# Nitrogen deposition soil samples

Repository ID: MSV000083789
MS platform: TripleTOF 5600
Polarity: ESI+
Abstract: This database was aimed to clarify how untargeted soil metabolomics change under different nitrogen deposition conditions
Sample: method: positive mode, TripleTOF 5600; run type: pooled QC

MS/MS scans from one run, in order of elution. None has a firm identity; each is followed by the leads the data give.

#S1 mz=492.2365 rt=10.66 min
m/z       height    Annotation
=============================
91.056    8         C7H7+
105.071   21        C8H9+
107.050   21        C7H7O+
115.054   6         C9H7+
121.064   12        C8H9O+
131.049   7         C9H7O+
133.066   46        C9H9O+
135.078   5
141.070   6         C11H9+
145.064   30        C10H9O+
147.080   7         C10H11O+
159.078   14
161.057   4
163.074   71        C10H11O2+
171.081   8         C12H11O+
177.088   5
187.083   4
189.090   16        C12H13O2+
201.088   5
207.101   11        C12H15O3+
221.095   4         C16H13O+
223.079   5
249.090   7         C17H13O2+
251.107   17        C17H15O2+
265.122   10        C18H17O2+
267.108   4
269.115   6
277.119   7
293.117   4         C19H17O3+
295.123   4
307.127   3
325.145   11        C20H21O4+
339.153   6
457.207   9         C29H29O5+
475.217   11        C29H31O6+
492.236   100       C29H34NO6+ precursor
ID: Likely formula C29H30O6 ([M+NH4]+, ion C29H34NO6+).
Structure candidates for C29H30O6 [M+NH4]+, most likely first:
- c1ccc(OCC2CO2)c(Cc2cccc(Cc3ccccc3OCC3CO3)c2OCC2CO2)c1: 0.09
- CC(c1ccc(OCC2CO2)cc1)(c1ccc(OCC2CO2)cc1)c1ccc(OCC2CO2)cc1: 0.06
- c1cc(OCC2CO2)ccc1Cc1ccc(Cc2ccc(OCC3CO3)cc2)c(OCC2CO2)c1: 0.04
- other: 0.81

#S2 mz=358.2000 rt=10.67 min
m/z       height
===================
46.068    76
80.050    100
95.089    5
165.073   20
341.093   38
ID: Ion formula probably C21H28NO4+.

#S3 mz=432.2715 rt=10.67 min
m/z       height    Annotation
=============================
45.035    3
46.070    16
60.083    100       C3H10N+
119.084   45
135.083   32
235.125   7
ID: Ion formula probably C25H38NO5+. Another ion of the same compound would help confirm this.

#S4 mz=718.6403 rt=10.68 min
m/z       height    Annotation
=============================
355.300   6
384.326   40
401.352   33        C26H45N2O+
665.595   100       C44H77N2O2+
683.605   19        C44H79N2O3+
701.614   45        C44H81N2O4+
ID: Likely formula C44H80N2O4 ([M+NH4]+, ion C44H84N3O4+).
Structure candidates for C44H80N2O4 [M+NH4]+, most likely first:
- CCCCCCC(O)CCCCCCCCCCC(=O)NCc1cccc(CNC(=O)CCCCCCCCCCC(O)CCCCCC)c1: 0.30
- CCCCCCC(O)CCCCCCCCCCC(=O)NCc1ccc(CNC(=O)CCCCCCCCCCC(O)CCCCCC)cc1: 0.08
- other: 0.62

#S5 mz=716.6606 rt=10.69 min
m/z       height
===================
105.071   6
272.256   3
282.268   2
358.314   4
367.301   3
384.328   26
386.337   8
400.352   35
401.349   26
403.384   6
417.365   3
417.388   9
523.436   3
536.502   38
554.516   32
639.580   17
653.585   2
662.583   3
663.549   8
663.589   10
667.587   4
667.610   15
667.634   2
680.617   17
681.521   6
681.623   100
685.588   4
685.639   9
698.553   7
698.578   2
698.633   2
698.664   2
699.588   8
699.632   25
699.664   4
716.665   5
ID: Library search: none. Tentative formulas, best first: C46H86NO4+ (score 0.23, explains 80%). Mass differences fit NH3 to 699.632, H2O + NH3 to 681.623.

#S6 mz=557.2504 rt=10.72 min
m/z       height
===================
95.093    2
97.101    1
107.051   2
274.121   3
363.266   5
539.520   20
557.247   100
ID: Ion formula probably C32H38NaO7+. Another ion of the same compound would help confirm this.

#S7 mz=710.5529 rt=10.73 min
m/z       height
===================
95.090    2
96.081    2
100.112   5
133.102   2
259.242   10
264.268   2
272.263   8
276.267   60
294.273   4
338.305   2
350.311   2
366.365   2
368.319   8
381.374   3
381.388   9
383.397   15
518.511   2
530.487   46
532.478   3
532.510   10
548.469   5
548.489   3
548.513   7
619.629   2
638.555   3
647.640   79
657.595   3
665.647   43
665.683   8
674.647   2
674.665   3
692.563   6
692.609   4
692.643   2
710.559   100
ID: Ion formula C41H76NO8+; adduct and structure open.

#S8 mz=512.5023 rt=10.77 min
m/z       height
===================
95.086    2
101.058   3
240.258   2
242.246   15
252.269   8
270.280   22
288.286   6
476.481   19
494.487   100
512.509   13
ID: Ion formula C32H66NO3+; adduct and structure open.

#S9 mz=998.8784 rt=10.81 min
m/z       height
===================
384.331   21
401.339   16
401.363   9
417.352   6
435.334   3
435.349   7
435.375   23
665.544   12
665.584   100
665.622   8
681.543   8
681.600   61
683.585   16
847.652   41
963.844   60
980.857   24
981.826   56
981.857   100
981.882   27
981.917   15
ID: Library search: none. Formula: undetermined. Mass differences fit NH3 to 981.857, H2O + NH3 to 963.844.

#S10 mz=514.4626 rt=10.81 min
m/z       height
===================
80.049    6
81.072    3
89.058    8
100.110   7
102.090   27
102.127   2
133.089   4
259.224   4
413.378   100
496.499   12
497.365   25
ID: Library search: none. Tentative formulas, best first: C34H60NO2+ (score 0.60, explains 67%). If right, neutral C34H59NO2, [M+H]+. If C34H60NO2+: fragments: 413.378 C29H49O+, 102.090 C5H12NO+, 80.049 C5H6N+.

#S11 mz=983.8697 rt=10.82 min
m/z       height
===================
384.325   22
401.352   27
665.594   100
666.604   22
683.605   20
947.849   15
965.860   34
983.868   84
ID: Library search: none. Formula: undetermined. Mass differences fit H2O to 965.860, 2 H2O to 947.849.

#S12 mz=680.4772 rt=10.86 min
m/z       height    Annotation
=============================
327.078   4
383.140   12        C22H24O4P+
439.201   29        C26H32O4P+
495.262   68        C30H40O4P+
551.325   81        C34H48O4P+
607.386   100       C38H56O4P+
663.447   82
664.457   12        C41H63NO4P+
ID: Likely Tris(2,4-di-tert-butylphenyl)phosphate, CC(C)(C)c1ccc(OP(=O)(Oc2ccc(C(C)(C)C)cc2C(C)(C)C)Oc2ccc(C(C)(C)C)cc2C(C)(C)C)c(C(C)(C)C)c1 (C42H63O4P, [M+NH4]+).
Structure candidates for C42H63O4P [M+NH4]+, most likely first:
- Tris(2,4-di-tert-butylphenyl)phosphate, CC(C)(C)c1ccc(OP(=O)(Oc2ccc(C(C)(C)C)cc2C(C)(C)C)Oc2ccc(C(C)(C)C)cc2C(C)(C)C)c(C(C)(C)C)c1: 0.72
- tris(3,5-ditert-butylphenyl) phosphate, CC(C)(C)c1cc(OP(=O)(Oc2cc(C(C)(C)C)cc(C(C)(C)C)c2)Oc2cc(C(C)(C)C)cc(C(C)(C)C)c2)cc(C(C)(C)C)c1: 0.04
- other: 0.24

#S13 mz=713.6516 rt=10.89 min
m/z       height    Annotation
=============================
105.071   4
355.300   4
384.325   23        C26H42NO+
401.351   17        C26H45N2O+
414.373   45        C28H48NO+
431.399   18        C28H51N2O+
695.643   100       C46H83N2O2+
713.648   16
ID: Ion formula probably C46H85N2O3+.

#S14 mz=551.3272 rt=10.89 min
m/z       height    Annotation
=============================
327.083   24
383.106   4
383.144   40        C22H24O4P+
439.172   4
439.200   26        C26H32O4P+
439.219   23
495.267   100       C30H40O4P+
ID: Likely formula C34H47O4P ([M+H]+, ion C34H48O4P+).
Structure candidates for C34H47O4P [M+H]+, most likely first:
- bis(2,4-ditert-butylphenyl) phenyl phosphate, CC(C)(C)c1ccc(OP(=O)(Oc2ccccc2)Oc2ccc(C(C)(C)C)cc2C(C)(C)C)c(C(C)(C)C)c1: 0.28
- CC(C)(C)c1ccc(OP(=O)(Oc2ccc(C(C)(C)C)cc2)Oc2ccc(C(C)(C)C)cc2C(C)(C)C)cc1 (in silico): 0.03
- other: 0.69

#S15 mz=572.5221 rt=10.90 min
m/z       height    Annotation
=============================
60.046    4         C2H6NO+
252.264   4
254.281   2
264.266   23
265.252   7         C18H33O+
270.281   3
272.254   6
282.277   45        C18H36NO+
300.288   13        C18H38NO2+
518.495   8         C34H64NO2+
536.496   18
554.510   100       C34H68NO4+
555.510   2
572.521   46        C34H70NO5+ precursor
ID: A weak lead: Cer 34:0;O4, C34H69NO5, [M+H]+.

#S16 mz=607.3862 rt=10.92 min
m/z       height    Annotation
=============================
327.073   11
383.140   21        C22H24O4P+
439.200   46        C26H32O4P+
495.226   3
495.264   100       C30H40O4P+
495.309   5         C31H44O3P+
551.297   3
551.327   55        C34H48O4P+
594.518   3
607.387   81        C38H56O4P+ precursor
ID: Likely formula C38H55O4P ([M+H]+, ion C38H56O4P+).
Structure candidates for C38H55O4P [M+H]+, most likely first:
- CC(C)(C)c1ccc(OP(=O)(Oc2ccc(C(C)(C)C)cc2C(C)(C)C)Oc2ccc(C(C)(C)C)cc2C(C)(C)C)cc1 (in silico): 0.16
- (2-tert-butylphenyl) bis(2,4-ditert-butylphenyl) phosphate, CC(C)(C)c1ccc(OP(=O)(Oc2ccccc2C(C)(C)C)Oc2ccc(C(C)(C)C)cc2C(C)(C)C)c(C(C)(C)C)c1: 0.04
- other: 0.80
